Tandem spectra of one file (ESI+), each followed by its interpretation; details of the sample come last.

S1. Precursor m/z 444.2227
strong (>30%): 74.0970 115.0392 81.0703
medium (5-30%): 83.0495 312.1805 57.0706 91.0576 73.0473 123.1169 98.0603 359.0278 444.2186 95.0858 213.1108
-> Formula candidates: C21H34NO9+ 0.54. If C21H34NO9+: fragment formulas: 312.1805 C16H26NO5+, 123.1169 C9H15+, 115.0392 C5H7O3+, 95.0858 C7H11+, 83.0495 C5H7O+, 81.0703 C6H9+, 57.0706 C4H9+. Neutral losses: C5H8O4 to 312.1805. Observed at 5.9 min.

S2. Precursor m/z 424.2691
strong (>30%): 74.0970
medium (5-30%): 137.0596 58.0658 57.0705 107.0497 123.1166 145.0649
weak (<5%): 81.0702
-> Best ion formula, uncertain: C23H38NO6+. (p = 0.58). Observed at 6.0 min.
Peaks:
  57.0705: C4H9+
  58.0658: C3H8N+
  74.0970: C4H12N+
  81.0702: C6H9+
  107.0497: C7H7O+
  123.1166: C9H15+
  137.0596: C8H9O2+
  145.0649: C10H9O+

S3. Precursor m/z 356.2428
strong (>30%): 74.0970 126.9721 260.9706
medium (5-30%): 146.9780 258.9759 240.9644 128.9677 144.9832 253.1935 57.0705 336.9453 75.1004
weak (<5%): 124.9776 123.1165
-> Best ion formula, uncertain: C19H34NO5+. Some main peaks are unassigned, so the spectrum may be mixed. Observed at 6.0 min.

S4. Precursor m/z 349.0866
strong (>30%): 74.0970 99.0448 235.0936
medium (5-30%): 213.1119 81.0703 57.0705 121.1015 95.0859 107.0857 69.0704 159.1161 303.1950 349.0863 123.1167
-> Small ions: 123.1167 C9H15+, 107.0857 C8H11+, 95.0859 C7H11+, 81.0703 C6H9+, 74.0970 C4H12N+, 69.0704 C5H9+. Observed at 6.2 min.

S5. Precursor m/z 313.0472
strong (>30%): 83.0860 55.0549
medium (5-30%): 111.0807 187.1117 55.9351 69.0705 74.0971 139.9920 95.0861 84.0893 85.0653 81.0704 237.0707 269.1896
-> Small ions: 111.0807 C7H11O+, 95.0861 C7H11+, 85.0653 C5H9O+, 83.0860 C6H11+, 81.0704 C6H9+. Observed at 6.3 min.

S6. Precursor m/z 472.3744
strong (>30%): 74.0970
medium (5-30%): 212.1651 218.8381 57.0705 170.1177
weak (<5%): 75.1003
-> Formula candidates: C25H50N3O5+ 0.63. The first would be C25H49N3O5 as [M+H]+. If C25H50N3O5+: main product ions: 212.1651 C12H22NO2+, 170.1177 C9H16NO2+, 74.0970 C4H12N+, 57.0705 C4H9+. Observed at 6.3 min.

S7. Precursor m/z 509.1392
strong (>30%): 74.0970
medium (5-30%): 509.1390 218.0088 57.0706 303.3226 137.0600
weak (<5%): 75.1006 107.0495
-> Formula candidates: C22H25N2O12+ 0.26. Small ions: 137.0600 C8H9O2+, 74.0970 C4H12N+. Observed at 6.0 min.

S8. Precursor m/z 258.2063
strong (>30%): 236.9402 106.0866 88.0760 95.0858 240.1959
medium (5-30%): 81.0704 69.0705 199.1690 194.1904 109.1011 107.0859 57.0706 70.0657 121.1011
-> The ion is C14H28NO3+. (p = 0.92). Observed at 6.2 min.
Peaks:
  57.0706: C4H9+
  69.0705: C5H9+
  81.0704: C6H9+
  95.0858: C7H11+
  107.0859: C8H11+
  109.1011: C8H13+
  194.1904: C13H24N+ (CH2O2 + H2O lost)
  199.1690: C12H23O2+ (C2H5NO lost)
  240.1959: C14H26NO2+ (H2O lost)

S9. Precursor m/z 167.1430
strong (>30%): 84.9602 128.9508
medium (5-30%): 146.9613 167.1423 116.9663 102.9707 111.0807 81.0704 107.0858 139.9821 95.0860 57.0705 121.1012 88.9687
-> Best ion formula, uncertain: C11H19O+. Some main peaks are unassigned, so the spectrum may be mixed. Observed at 6.3 min.

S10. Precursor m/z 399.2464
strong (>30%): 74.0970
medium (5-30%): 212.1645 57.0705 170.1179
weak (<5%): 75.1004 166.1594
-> Small ions: 170.1179 C9H16NO2+, 74.0970 C4H12N+. Observed at 6.3 min.

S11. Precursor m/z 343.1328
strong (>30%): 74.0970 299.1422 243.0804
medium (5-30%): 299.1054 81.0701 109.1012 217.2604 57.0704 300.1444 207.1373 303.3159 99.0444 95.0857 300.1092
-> Small ions: 109.1012 C8H13+, 99.0444 C5H7O2+, 95.0857 C7H11+, 81.0701 C6H9+, 74.0970 C4H12N+, 57.0704 C4H9+. Observed at 6.3 min.

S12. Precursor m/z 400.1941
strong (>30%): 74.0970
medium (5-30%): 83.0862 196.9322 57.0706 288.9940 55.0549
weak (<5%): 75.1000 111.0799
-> Formula candidates: C23H30NO3S+ 0.14. Small ions: 83.0862 C6H11+, 74.0970 C4H12N+. Observed at 6.3 min.

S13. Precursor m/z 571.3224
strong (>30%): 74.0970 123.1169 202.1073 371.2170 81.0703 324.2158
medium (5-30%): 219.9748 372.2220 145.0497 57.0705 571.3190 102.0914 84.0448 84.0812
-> Small ions: 145.0497 C6H9O4+, 123.1169 C9H15+, 102.0914 C5H12NO+, 84.0812 C5H10N+, 84.0448 C4H6NO+, 81.0703 C6H9+, 74.0970 C4H12N+. Observed at 6.1 min.

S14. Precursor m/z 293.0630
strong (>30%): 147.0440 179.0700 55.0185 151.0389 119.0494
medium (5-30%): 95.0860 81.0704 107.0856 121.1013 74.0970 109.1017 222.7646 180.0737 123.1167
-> Small ions: 151.0389 C8H7O3+, 109.1017 C8H13+, 107.0856 C8H11+, 95.0860 C7H11+, 81.0704 C6H9+, 74.0970 C4H12N+. Observed at 6.2 min.

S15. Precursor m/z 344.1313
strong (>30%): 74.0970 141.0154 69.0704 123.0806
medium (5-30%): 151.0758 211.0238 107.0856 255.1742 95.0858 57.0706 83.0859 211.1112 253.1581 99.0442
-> Small ions: 151.0758 C9H11O2+, 123.0806 C8H11O+, 107.0856 C8H11+, 99.0442 C5H7O2+, 95.0858 C7H11+, 83.0859 C6H11+, 74.0970 C4H12N+, 69.0704 C5H9+. Observed at 6.2 min.

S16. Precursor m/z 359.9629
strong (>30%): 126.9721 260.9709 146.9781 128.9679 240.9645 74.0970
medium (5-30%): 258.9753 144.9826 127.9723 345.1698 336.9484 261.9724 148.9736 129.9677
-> Reads as inorganic or metal-containing ion. (p = 0.80). Observed at 5.9 min.

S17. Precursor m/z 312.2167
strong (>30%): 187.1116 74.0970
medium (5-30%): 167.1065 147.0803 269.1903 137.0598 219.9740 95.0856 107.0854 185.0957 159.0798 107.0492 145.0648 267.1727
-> Best ion formula, uncertain: C17H30NO4+. (p = 0.77). Observed at 5.9 min.
Peaks:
  95.0856: C7H11+
  107.0492: C7H7O+
  107.0854: C8H11+
  137.0598: C8H9O2+
  145.0648: C10H9O+
  147.0803: C10H11O+
  159.0798: C11H11O+
  167.1065: C10H15O2+

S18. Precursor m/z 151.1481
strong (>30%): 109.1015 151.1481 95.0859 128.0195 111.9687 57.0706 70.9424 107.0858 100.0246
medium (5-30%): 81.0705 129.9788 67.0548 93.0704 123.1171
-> Best ion formula, uncertain: C11H19+. Observed at 6.2 min.

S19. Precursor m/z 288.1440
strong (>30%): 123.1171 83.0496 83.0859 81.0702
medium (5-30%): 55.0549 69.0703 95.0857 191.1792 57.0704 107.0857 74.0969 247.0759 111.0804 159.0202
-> Best ion formula, uncertain: C13H22NO6+. (p = 0.57). Observed at 6.3 min.
Peaks:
  55.0549: C4H7+
  57.0704: C4H9+
  69.0703: C5H9+
  74.0969: C4H12N+
  81.0702: C6H9+
  83.0496: C5H7O+
  83.0859: C6H11+
  95.0857: C7H11+
  107.0857: C8H11+
  111.0804: C7H11O+
  123.1171: C9H15+

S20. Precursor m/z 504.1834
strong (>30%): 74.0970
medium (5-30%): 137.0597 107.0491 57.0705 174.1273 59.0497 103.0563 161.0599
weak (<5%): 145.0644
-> Small ions: 107.0491 C7H7O+, 74.0970 C4H12N+, 59.0497 C3H7O+. Observed at 6.0 min.

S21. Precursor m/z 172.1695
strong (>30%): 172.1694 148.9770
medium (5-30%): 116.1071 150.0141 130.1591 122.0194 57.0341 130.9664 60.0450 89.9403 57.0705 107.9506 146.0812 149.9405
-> The ion is C10H22NO+. Observed at 6.0 min.

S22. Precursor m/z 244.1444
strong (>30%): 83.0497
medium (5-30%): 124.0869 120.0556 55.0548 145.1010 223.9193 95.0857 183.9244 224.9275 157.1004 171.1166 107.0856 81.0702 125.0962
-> Formula candidates: C14H18N3O+ 0.60. The first would be C14H17N3O as [M+H]+. If C14H18N3O+: fragments: 171.1166 C13H15+, 145.1010 C11H13+, 125.0962 C8H13O+, 124.0869 C6H10N3+, 120.0556 C6H6N3+, 107.0856 C8H11+, 95.0857 C7H11+, 83.0497 C5H7O+, 81.0702 C6H9+, 55.0548 C4H7+. Observed at 6.2 min.

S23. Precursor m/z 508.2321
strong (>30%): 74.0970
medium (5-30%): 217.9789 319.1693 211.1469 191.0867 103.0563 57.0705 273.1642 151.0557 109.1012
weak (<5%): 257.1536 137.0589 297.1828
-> Small ions: 109.1012 C8H13+, 74.0970 C4H12N+. Observed at 5.9 min.

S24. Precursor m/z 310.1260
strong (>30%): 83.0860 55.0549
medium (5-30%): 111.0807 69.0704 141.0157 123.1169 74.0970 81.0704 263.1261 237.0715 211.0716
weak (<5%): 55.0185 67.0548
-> Small ions: 123.1169 C9H15+, 111.0807 C7H11O+, 83.0860 C6H11+, 81.0704 C6H9+, 74.0970 C4H12N+, 69.0704 C5H9+. Observed at 6.3 min.

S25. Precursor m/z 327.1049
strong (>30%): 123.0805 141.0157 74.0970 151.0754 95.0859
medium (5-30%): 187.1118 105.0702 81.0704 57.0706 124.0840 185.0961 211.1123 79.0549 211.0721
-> Small ions: 123.0805 C8H11O+, 105.0702 C8H9+, 95.0859 C7H11+, 81.0704 C6H9+, 74.0970 C4H12N+. Observed at 6.2 min.

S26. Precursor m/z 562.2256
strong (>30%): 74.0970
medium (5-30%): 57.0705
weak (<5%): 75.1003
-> Formula candidates: C26H37NNaO11+ 0.41. Small ions: 74.0970 C4H12N+. Observed at 5.9 min.

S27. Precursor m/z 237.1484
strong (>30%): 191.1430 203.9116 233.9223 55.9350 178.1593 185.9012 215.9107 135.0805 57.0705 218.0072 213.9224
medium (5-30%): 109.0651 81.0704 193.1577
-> The ion is C14H21O3+. Observed at 6.3 min.

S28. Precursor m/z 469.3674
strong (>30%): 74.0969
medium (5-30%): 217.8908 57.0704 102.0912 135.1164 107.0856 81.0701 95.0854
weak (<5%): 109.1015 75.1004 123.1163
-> Best ion formula, uncertain: C31H49O3+. This spectrum alone may not be enough to confirm it. Some main peaks are unassigned, so the spectrum may be mixed. Observed at 6.0 min.

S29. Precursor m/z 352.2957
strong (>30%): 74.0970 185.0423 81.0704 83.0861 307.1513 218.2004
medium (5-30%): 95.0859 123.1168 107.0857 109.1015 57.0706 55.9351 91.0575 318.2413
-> Small ions: 123.1168 C9H15+, 109.1015 C8H13+, 107.0857 C8H11+, 95.0859 C7H11+, 83.0861 C6H11+, 81.0704 C6H9+, 74.0970 C4H12N+. Observed at 6.3 min.

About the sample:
Source given for the study: environmental samples
Acquired on: Q Exactive HF
Preparation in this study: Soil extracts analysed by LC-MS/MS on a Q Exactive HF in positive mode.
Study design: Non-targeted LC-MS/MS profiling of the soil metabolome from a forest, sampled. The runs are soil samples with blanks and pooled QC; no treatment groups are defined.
Setting: forest
Method: positive mode LC-MS/MS, Q Exactive HF
Material: forest soil
Dataset: Tuebingen Forest Soil Meta-Metabolome
Keywords: Soil, Meta-Metabolome
Repository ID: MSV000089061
